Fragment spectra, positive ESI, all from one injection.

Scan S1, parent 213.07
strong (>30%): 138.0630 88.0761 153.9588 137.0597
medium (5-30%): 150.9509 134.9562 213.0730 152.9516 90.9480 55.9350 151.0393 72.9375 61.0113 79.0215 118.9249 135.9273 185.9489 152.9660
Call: Fragments with one fitting formula: 88.0761 C4H10NO+. Formula: undetermined. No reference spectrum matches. Observed at 1.1 min.

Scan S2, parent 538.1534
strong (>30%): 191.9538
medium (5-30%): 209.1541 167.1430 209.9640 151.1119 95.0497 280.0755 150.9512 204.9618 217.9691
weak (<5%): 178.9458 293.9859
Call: Fragments with one fitting formula: 167.1430 C11H19O+, 151.1119 C10H15O+, 95.0497 C6H7O+. Formula: undetermined. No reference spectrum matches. Observed at 1.1 min.

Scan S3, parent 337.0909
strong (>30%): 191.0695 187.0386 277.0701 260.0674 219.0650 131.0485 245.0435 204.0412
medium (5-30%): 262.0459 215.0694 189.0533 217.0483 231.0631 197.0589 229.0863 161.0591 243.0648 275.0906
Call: Formula: undetermined. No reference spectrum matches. Observed at 1.2 min.

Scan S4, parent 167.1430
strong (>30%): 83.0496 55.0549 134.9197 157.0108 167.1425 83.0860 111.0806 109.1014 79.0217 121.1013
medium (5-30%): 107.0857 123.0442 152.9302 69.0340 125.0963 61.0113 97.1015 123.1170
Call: Fragments with one fitting formula: 125.0963 C8H13O+, 111.0806 C7H11O+, 109.1014 C8H13+, 107.0857 C8H11+, 97.1015 C7H13+, 83.0860 C6H11+, 83.0496 C5H7O+, 69.0340 C4H5O+. Formula: undetermined. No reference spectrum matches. Observed at 1.3 min.

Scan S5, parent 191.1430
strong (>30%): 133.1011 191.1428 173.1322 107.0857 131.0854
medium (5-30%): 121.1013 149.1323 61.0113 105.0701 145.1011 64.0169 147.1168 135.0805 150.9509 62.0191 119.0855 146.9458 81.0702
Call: Fragments with one fitting formula: 173.1322 C13H17+, 149.1323 C11H17+, 135.0805 C9H11O+, 131.0854 C10H11+, 119.0855 C9H11+, 107.0857 C8H11+, 105.0701 C8H9+, 81.0702 C6H9+. Formula: undetermined. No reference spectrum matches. Observed at 1.3 min.

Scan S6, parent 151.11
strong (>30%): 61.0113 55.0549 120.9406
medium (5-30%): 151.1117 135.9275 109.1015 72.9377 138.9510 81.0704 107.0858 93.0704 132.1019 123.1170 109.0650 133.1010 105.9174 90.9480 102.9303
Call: Fragments with one fitting formula: 109.1015 C8H13+, 109.0650 C7H9O+, 107.0858 C8H11+, 93.0704 C7H9+, 81.0704 C6H9+. Formula: undetermined. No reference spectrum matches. Observed at 1.3 min.

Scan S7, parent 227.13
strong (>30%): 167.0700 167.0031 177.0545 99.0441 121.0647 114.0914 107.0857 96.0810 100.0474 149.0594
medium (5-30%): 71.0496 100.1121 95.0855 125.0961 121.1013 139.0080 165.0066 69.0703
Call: Fragments with one fitting formula: 107.0857 C8H11+, 100.1121 C6H14N+, 96.0810 C6H10N+, 95.0855 C7H11+, 71.0496 C4H7O+, 69.0703 C5H9+. Formula: undetermined. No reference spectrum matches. Observed at 1.4 min.

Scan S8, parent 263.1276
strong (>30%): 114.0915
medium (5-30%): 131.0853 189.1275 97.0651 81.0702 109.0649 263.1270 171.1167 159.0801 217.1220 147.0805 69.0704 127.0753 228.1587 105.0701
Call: Fragments with one fitting formula: 171.1167 C13H15+, 131.0853 C10H11+, 127.0753 C7H11O2+, 114.0915 C6H12NO+, 109.0649 C7H9O+, 105.0701 C8H9+, 97.0651 C6H9O+, 81.0702 C6H9+, 69.0704 C5H9+. Formula: undetermined. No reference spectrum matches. Observed at 2.0 min.

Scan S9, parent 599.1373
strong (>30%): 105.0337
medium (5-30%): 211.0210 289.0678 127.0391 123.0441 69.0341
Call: Fragments with one fitting formula: 127.0391 C6H7O3+, 123.0441 C7H7O2+, 69.0341 C4H5O+. Formula: undetermined. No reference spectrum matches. Observed at 2.1 min.

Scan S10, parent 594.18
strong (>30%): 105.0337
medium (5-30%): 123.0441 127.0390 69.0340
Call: Fragments with one fitting formula: 127.0390 C6H7O3+, 123.0441 C7H7O2+, 69.0340 C4H5O+. Formula: undetermined. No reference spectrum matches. Observed at 2.1 min.

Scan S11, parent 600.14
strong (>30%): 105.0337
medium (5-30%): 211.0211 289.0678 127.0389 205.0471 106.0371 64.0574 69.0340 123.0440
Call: C27H28NaO14+; most likely C27H28O14 as [M+Na]+. No structure assigned. Likely class: Organooxygen compounds. The selected precursor is its M+1 isotope peak. Estimated probability 0.88. Observed at 2.1 min.

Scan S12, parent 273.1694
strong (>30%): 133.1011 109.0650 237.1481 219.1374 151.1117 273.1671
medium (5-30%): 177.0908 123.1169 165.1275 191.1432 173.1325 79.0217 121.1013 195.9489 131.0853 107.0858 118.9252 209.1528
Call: Fragments with one fitting formula: 165.1275 C11H17O+, 151.1117 C10H15O+, 109.0650 C7H9O+, 107.0858 C8H11+. Formula: undetermined. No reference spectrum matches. Observed at 2.2 min.

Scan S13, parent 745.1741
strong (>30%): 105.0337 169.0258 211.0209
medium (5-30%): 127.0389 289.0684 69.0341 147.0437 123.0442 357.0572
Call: Fragments with one fitting formula: 127.0389 C6H7O3+, 123.0442 C7H7O2+, 69.0341 C4H5O+. Formula: undetermined. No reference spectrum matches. Observed at 2.8 min.

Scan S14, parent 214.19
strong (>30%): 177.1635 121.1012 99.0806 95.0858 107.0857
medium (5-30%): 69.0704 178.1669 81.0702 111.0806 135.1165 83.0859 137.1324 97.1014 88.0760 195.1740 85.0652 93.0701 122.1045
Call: Fragments with one fitting formula: 137.1324 C10H17+, 111.0806 C7H11O+, 99.0806 C6H11O+, 97.1014 C7H13+, 95.0858 C7H11+, 88.0760 C4H10NO+, 85.0652 C5H9O+, 83.0859 C6H11+, 81.0702 C6H9+, 69.0704 C5H9+. Formula: undetermined. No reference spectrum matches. Observed at 2.9 min.

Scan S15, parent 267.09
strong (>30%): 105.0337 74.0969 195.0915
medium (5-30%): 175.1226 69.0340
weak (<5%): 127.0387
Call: Fragments with one fitting formula: 74.0969 C4H12N+, 69.0340 C4H5O+. Formula: undetermined. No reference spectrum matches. Observed at 2.9 min.

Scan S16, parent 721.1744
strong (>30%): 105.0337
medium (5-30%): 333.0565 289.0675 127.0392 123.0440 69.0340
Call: Fragments with one fitting formula: 127.0392 C6H7O3+, 123.0440 C7H7O2+, 69.0340 C4H5O+. Formula: undetermined. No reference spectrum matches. Observed at 2.9 min.

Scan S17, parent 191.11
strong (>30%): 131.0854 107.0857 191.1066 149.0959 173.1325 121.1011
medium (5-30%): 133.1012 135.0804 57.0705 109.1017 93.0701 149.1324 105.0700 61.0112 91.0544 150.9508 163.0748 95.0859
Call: Formula: undetermined. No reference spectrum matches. Observed at 3.0 min.

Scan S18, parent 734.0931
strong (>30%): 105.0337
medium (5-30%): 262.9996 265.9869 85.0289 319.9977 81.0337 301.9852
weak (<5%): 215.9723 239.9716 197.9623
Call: Fragments with one fitting formula: 85.0289 C4H5O2+, 81.0337 C5H5O+. Formula: undetermined. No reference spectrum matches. Observed at 3.1 min.

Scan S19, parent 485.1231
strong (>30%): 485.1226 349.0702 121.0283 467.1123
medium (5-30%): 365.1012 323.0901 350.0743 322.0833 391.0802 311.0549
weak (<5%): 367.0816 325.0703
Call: Formula: undetermined. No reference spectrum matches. Observed at 4.0 min.

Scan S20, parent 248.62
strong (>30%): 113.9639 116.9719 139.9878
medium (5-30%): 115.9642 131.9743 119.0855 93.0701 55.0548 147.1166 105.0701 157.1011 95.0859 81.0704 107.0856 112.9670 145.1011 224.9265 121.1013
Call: Formula: undetermined. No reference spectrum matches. Observed at 4.8 min.

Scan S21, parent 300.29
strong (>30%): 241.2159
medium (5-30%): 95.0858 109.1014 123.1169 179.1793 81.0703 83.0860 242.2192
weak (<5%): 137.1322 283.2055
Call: Fragments with one fitting formula: 95.0858 C7H11+, 83.0860 C6H11+, 81.0703 C6H9+. Formula: undetermined. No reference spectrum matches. Observed at 4.8 min.

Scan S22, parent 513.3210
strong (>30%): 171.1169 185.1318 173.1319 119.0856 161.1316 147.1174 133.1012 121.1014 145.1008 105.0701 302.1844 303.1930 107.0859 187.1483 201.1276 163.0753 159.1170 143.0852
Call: Fragments with one fitting formula: 171.1169 C13H15+, 143.0852 C11H11+, 119.0856 C9H11+, 107.0859 C8H11+, 105.0701 C8H9+. Formula: undetermined. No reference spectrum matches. Observed at 4.9 min.

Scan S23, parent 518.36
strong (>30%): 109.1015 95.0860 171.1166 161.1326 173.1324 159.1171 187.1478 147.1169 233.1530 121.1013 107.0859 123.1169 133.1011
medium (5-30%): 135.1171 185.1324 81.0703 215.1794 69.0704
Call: Fragments with one fitting formula: 173.1324 C13H17+, 171.1166 C13H15+, 161.1326 C12H17+, 109.1015 C8H13+, 107.0859 C8H11+, 95.0860 C7H11+, 81.0703 C6H9+, 69.0704 C5H9+. Formula: undetermined. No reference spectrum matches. Observed at 5.8 min.

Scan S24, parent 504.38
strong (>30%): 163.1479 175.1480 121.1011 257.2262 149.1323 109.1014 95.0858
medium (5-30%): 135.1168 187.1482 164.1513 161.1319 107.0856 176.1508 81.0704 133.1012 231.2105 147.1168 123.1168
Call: Fragments with one fitting formula: 163.1479 C12H19+, 149.1323 C11H17+, 109.1014 C8H13+, 107.0856 C8H11+, 95.0858 C7H11+, 81.0704 C6H9+. Formula: undetermined. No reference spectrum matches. Observed at 6.0 min.

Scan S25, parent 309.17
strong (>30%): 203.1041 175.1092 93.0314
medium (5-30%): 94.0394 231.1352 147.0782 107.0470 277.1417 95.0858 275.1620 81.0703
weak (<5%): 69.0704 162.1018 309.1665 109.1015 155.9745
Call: Fragments with one fitting formula: 95.0858 C7H11+, 81.0703 C6H9+. Formula: undetermined. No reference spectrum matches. Observed at 6.1 min.

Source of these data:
Organism: Euphorbiaceae
MS platform: Q-Exactive Plus
Preparation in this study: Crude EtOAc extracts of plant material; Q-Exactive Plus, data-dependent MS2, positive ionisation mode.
Material: plant crude extract
Extract: ethyl acetate
Method: Q-Exactive Plus, ddMS2, positive mode
Setting: New Caledonia
Title: New Caledonian Euphorbiaceae part1
Accession: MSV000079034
